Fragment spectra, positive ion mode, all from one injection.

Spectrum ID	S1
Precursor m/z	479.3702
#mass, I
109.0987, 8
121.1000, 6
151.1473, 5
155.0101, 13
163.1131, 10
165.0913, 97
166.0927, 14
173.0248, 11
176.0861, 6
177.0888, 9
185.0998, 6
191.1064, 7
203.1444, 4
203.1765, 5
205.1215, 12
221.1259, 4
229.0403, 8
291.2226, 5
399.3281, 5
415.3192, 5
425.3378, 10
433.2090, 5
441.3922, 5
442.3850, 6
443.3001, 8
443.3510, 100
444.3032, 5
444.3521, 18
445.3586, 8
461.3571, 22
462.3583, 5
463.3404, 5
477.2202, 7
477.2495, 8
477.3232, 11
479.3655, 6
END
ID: Fragments with one fitting formula: 165.0913 C10H13O2+. Ranked ion formulas (unconfirmed): C27H52NaO5+ (score 0.20, explains 45%). tR 504 s.

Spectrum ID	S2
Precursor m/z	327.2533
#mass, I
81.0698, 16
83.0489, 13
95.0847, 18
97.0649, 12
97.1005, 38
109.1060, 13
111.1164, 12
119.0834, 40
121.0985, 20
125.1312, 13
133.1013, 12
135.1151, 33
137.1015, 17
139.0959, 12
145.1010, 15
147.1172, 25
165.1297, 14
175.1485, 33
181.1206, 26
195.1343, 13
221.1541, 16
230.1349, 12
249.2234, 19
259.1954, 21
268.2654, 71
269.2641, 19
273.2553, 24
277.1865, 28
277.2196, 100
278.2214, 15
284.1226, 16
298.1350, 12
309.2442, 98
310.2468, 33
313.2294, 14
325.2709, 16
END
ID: Tentative composition C19H35O4+. Some main peaks are unassigned, so the spectrum may be mixed. tR 506 s.

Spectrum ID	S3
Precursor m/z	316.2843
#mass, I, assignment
75.0450, 14, C3H7O2+
81.0703, 8, C6H9+
83.0867, 7, 
84.0895, 3, 
95.0847, 4, 
107.0863, 4, C8H11+
109.1010, 4, 
123.1170, 6, C9H15+
141.1277, 20, C9H17O+
147.1194, 3, 
149.0576, 5, 
245.2221, 5, 
253.2482, 7, 
263.2405, 6, 
281.2474, 10, C18H33O2+
299.2190, 6, 
299.2573, 100, C18H35O3+
300.2605, 20, 
END
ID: Composition C18H38NO3+; not identified further. This scan alone may not settle the call. (p = 0.97). tR 508 s.
Possible structures for C18H34O3 [M+NH4]+ (probability): FA 18:1+1O, CCCCCCCCC1OC1CCCCCCCC(=O)O (30%); 12-Oxooctadecanoic acid, CCCCCCC(=O)CCCCCCCCCCC(=O)O (5%); methyl 2-tetradecyloxirane-2-carboxylate, CCCCCCCCCCCCCCC1(C(=O)OC)CO1 (5%); 10-Oxooctadecanoic acid, CCCCCCCCC(=O)CCCCCCCCC(=O)O (3%); something else (57%)

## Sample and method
Organism: Mus musculus
Mass spectrometer: Bruker impact HD (Q-TOF)
Run details: time: embryonic day 17.5; material: cecum
Title: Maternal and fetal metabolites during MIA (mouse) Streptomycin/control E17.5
